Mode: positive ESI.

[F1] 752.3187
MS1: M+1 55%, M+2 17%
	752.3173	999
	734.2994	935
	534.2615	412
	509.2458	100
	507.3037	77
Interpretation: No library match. Candidate ion formulas, none certain: C47H46NO8+ 0.16. tR 287 s.

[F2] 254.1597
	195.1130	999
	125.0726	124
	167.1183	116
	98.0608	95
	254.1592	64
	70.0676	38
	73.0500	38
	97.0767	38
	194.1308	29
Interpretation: [M+H]+ of C11H19N5O2; a weak lead is Verpacamide A, NC(N)=NCCCC1NC(=O)C2CCCN2C1=O or something close to it. Likely class: Carboxylic acids and derivatives. (p = 0.59). tR 288 s.
Peak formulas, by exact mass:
- 98.0608 = C5H8NO+
- 125.0726 = C6H9N2O+
- 167.1183 = C9H15N2O+ loss of C2H5N3O
Possible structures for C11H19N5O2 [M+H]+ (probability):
- Verpacamide A, NC(N)=NCCCC1NC(=O)C2CCCN2C1=O (0.59)
- other (0.41)

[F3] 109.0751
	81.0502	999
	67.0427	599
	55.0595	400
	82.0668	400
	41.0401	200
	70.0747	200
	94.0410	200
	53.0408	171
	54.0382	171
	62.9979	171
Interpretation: Composition C6H9N2+; not identified further. May be an in-source fragment. Some main peaks are unassigned, so the spectrum may be mixed. tR 288 s.

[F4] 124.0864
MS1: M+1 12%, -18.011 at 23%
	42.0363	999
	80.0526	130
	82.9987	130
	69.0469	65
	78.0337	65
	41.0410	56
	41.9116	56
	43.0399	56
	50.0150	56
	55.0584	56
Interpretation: Best ion formula, uncertain: C6H10N3+. Some main peaks are unassigned, so the spectrum may be mixed. tR 288 s.

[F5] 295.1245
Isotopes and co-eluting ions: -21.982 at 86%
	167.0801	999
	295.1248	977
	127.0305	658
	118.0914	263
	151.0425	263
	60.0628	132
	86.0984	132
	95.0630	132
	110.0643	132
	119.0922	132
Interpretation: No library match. No formula scored well. Neutral losses: C6H8O6 to 119.0922. Fragments with one fitting formula: 86.0984 C5H12N+. tR 288 s.

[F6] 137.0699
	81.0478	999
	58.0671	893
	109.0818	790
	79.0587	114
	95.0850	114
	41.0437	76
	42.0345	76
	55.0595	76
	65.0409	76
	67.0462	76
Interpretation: Best ion formula, uncertain: C7H9N2O+. This ion alone may not settle the call. Some main peaks are unassigned, so the spectrum may be mixed. tR 289 s.

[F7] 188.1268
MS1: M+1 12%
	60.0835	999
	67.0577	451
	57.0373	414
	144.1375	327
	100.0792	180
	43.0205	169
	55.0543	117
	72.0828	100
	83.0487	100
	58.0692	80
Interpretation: Composition C9H18NO3+; not identified further. Some main peaks are unassigned, so the spectrum may be mixed. tR 289 s.

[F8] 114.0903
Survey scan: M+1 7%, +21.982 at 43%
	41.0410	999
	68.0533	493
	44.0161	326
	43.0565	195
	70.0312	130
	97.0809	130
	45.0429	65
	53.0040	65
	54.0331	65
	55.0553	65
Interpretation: Composition C6H12NO+; not identified further. May be an in-source fragment. Some main peaks are unassigned, so the spectrum may be mixed. tR 290 s.

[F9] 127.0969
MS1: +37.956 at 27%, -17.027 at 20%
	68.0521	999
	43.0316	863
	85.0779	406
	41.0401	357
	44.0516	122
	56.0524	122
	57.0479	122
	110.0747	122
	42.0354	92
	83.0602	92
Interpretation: Best ion formula, uncertain: C5H11N4+. This spectrum alone may not be enough to confirm it. Some main peaks are unassigned, so the spectrum may be mixed. tR 290 s.

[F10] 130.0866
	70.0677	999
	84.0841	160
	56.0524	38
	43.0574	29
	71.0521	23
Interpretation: Best ion formula, uncertain: C6H12NO2+. This ion alone may not settle the call. Some main peaks are unassigned, so the spectrum may be mixed. tR 290 s.

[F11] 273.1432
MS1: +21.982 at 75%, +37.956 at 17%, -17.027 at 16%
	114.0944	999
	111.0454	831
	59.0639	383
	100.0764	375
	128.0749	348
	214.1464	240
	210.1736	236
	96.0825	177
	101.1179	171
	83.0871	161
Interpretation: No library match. No formula scored well. Fragments with one fitting formula: 96.0825 C6H10N+, 83.0871 C6H11+. tR 290 s.

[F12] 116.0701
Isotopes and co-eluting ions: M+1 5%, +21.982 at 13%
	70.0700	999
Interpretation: Composition C5H10NO2+; not identified further. Some main peaks are unassigned, so the spectrum may be mixed. tR 290 s.

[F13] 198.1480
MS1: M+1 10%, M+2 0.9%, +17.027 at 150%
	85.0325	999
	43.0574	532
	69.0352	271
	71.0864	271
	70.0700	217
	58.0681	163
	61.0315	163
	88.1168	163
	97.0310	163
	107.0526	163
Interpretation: Best ion formula, uncertain: C11H20NO2+. Some main peaks are unassigned, so the spectrum may be mixed. tR 291 s.

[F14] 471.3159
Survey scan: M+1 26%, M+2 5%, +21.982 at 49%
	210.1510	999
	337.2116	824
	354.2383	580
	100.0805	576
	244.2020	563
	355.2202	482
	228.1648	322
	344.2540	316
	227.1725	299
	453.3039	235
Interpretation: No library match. Candidate ion formulas, none certain: C23H43N4O6+ 0.14. tR 291 s.

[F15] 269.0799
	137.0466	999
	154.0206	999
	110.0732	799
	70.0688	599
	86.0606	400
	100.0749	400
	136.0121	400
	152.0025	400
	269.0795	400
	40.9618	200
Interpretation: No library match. No formula scored well. Fragments with one fitting formula: 86.0606 C4H8NO+. tR 292 s.

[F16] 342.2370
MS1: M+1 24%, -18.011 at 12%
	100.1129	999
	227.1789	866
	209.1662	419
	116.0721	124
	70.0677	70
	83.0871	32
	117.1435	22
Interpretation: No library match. Candidate ion formulas, none certain: C17H32N3O4+ 0.80. If right, neutral C17H31N3O4, [M+H]+. Assuming C17H32N3O4+: fragment formulas: 227.1789 C12H23N2O2+, 209.1662 C12H21N2O+, 116.0721 C5H10NO2+, 100.1129 C6H14N+. tR 292 s.

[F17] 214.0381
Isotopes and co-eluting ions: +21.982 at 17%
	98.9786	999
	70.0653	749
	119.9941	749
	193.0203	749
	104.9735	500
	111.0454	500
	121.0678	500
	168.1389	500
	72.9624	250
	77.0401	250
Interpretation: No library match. No formula scored well. Fragments with one fitting formula: 77.0401 C6H5+, 70.0653 C4H8N+. Often a marker: 70.0653 (proline immonium); isomers are possible. tR 293 s.

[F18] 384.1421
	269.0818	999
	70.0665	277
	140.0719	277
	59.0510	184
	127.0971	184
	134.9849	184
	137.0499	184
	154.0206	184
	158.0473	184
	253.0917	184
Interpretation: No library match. No formula scored well. Fragments with one fitting formula: 70.0665 C4H8N+, 59.0510 C3H7O+. Often a marker: 70.0665 (proline immonium); isomers are possible. tR 293 s.

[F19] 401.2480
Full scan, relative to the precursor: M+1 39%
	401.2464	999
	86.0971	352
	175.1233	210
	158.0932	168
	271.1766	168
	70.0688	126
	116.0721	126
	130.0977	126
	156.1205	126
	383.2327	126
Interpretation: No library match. No formula scored well. Fragments with one fitting formula: 116.0721 C5H10NO2+, 86.0971 C5H12N+. Often a marker: 86.0971 (leucine or isoleucine immonium); isomers are possible. tR 293 s.

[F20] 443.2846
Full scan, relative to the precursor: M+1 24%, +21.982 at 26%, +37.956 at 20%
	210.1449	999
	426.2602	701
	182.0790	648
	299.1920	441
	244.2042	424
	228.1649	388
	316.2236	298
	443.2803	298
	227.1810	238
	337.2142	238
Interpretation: C21H39N4O6+; most likely C21H38N4O6 as [M+H]+. No structure assigned. Likely class: Carboxylic acids and derivatives. (p = 0.83). tR 293 s.
Peak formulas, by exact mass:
- 182.0790 = C4H12N3O5+
- 210.1449 = C7H20N3O4+
- 227.1810 = C17H23+
- 244.2042 = C12H26N3O2+
- 299.1920 = C10H27N4O6+
- 316.2236 = C15H30N3O4+
- 337.2142 = C18H29N2O4+
- 426.2602 = C21H36N3O6+ loss of NH3

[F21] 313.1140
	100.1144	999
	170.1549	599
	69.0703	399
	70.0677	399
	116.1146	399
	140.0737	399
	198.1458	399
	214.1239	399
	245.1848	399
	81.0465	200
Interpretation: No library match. No formula scored well. Fragments with one fitting formula: 100.1144 C6H14N+, 81.0465 C4H5N2+, 69.0703 C5H9+. tR 294 s.

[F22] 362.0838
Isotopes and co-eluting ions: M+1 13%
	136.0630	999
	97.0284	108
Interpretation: C11H17N5O7P+; most likely C11H16N5O7P as [M+H]+. No structure assigned. (p = 0.89). tR 294 s.
Peak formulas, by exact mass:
- 97.0284 = C5H5O2+
Possible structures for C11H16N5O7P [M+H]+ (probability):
- COP(=O)(O)OCC1OC(n2cnc3c(N)ncnc32)C(O)C1O (0.42)
- other (0.58)

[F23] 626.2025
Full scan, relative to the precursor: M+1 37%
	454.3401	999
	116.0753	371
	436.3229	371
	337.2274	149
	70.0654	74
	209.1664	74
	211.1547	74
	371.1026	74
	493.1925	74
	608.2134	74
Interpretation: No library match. No formula scored well. Fragments with one fitting formula: 70.0654 C4H8N+. tR 294 s.

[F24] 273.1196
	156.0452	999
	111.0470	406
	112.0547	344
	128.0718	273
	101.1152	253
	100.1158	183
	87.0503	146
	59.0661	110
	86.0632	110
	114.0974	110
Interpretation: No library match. No formula scored well. tR 294 s.

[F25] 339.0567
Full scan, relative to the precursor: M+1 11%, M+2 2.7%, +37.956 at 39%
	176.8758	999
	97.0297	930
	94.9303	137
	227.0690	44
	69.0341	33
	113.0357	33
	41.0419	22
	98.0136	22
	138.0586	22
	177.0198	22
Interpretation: Likely inorganic or metal-containing ion. (p = 0.80). tR 294 s.

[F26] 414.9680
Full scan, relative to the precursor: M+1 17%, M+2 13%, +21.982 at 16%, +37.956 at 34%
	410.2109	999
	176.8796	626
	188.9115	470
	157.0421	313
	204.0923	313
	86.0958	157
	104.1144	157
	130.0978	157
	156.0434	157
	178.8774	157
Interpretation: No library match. No formula scored well. Fragments with one fitting formula: 86.0958 C5H12N+. Often a marker: 86.0958 (leucine or isoleucine immonium); isomers are possible. tR 294 s.

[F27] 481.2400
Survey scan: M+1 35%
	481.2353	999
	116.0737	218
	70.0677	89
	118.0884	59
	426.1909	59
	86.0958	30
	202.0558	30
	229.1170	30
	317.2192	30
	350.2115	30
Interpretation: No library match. No formula scored well. Fragments with one fitting formula: 118.0884 C5H12NO2+, 86.0958 C5H12N+. tR 294 s.

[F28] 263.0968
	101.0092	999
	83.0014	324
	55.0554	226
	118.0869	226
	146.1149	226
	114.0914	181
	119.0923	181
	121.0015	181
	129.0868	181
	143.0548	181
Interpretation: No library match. No formula scored well. Fragments with one fitting formula: 55.0554 C4H7+. tR 295 s.

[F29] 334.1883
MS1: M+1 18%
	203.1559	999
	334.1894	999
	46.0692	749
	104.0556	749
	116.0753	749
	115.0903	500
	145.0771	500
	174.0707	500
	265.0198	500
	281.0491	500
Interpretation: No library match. No formula scored well. tR 295 s.

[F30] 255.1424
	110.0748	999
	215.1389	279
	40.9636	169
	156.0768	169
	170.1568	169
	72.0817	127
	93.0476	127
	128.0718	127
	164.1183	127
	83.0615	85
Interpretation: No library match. No formula scored well. Fragments with one fitting formula: 83.0615 C4H7N2+, 72.0817 C4H10N+. tR 296 s.

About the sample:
Sample origin: Haliotis discus hannai
Acquired on: ABI Sciex 5600 TripleTOF
Treatment: 31 °C acute heat for 3 hours
Method: positive ion mode, HILIC
Material: hepatopancreas
Acclimation: 30 °C for 62 days
Run details: chromatography: HILIC; Acquity UPLC BEH Amide (100 x 2.1mm, 1.7µm); heat exposure: group H exposure to 31°C for 3hours
Title: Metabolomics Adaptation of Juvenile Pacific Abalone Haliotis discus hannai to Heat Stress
